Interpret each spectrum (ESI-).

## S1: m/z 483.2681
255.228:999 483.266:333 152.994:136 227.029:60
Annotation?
Tentatively the lipid LPG 16:0 (C22H45O9P, [M-H]-).

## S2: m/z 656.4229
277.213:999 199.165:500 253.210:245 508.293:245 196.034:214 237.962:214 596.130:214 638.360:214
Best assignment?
Probably PE 30:3, C35H64NO8P, as [M-H]-.

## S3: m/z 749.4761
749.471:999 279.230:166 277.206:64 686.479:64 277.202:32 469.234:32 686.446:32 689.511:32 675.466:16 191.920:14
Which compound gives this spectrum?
Tentative composition C42H70O9P-.

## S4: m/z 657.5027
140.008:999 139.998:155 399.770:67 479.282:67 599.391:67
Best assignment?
Tentative composition C36H70N2O6P-.

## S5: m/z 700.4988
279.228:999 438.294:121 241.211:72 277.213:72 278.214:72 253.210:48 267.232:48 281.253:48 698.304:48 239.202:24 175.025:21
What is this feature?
Tentative composition C38H71NO8P-.
Peak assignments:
- 281.253 = C18H33O2-
- 278.214 = C17H28NO2-
- 267.232 = C17H31O2-

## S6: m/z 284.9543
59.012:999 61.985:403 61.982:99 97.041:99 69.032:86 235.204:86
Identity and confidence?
Tentative composition C7H9O6S3-. Much of the strong signal is not assigned to this ion.

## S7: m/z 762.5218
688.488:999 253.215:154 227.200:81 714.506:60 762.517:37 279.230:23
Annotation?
Tentatively the lipid PE 34:1 (C39H76NO8P, [M+HCOO]-). This ion alone may not settle the call.
Peak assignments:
- 714.506 = C39H73NO8P- (loss of CH4O2)
- 688.488 = C37H71NO8P- (loss of C3H6O2)
- 227.200 = C14H27O2-

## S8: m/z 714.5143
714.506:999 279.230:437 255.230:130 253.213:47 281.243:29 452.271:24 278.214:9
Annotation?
Ion formula C39H73NO8P-; adduct and structure open.

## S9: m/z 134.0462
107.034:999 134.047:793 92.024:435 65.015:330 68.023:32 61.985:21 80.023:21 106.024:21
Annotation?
Ion formula C5H4N5-; adduct and structure open. A better scan would help confirm this. Much of the strong signal is not assigned to this ion.

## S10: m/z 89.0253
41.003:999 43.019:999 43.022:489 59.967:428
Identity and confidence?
Tentative composition C3H5O3-.
Peak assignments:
- 43.019 = C2H3O- (loss of CH2O2)
- 41.003 = C2HO- (loss of CH4O2)

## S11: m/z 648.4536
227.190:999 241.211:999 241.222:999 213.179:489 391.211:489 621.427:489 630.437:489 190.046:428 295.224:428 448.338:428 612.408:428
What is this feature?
Tentative composition C34H67NO8P-.

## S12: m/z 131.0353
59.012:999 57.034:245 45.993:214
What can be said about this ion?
Likely formula C5H8O4 ([M-H]-, ion C5H7O4-).
Structure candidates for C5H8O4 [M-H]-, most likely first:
- 4,5-Dihydroxy-2,3-pentanedione, CC(=O)C(=O)C(O)CO (0.33)
- 4,5-dihydroxy-5-methyloxolan-2-one, CC1(O)OC(=O)CC1O (0.10)
- O=C1CC(O)C(CO)O1 (0.08)
- other (0.49)
Peak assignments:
- 59.012 = C2H3O2- (loss of C3H4O2)
- 57.034 = C3H5O- (loss of C2H2O3)

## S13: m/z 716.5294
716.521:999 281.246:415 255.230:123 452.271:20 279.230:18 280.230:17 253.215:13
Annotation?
Ion formula C39H75NO8P-; adduct and structure open.

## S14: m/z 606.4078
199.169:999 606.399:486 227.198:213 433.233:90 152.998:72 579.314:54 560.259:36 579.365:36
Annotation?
Probably PE 26:0, C31H62NO8P, as [M-H]-.
Peak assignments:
- 433.233 = C21H38O7P-
- 199.169 = C12H23O2-
- 152.998 = C3H6O5P-

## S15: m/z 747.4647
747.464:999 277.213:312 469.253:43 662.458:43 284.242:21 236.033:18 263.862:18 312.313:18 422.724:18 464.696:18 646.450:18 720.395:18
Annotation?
Tentative composition C42H68O9P-.
Peak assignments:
- 747.464 = precursor
- 469.253 = C28H38O4P-
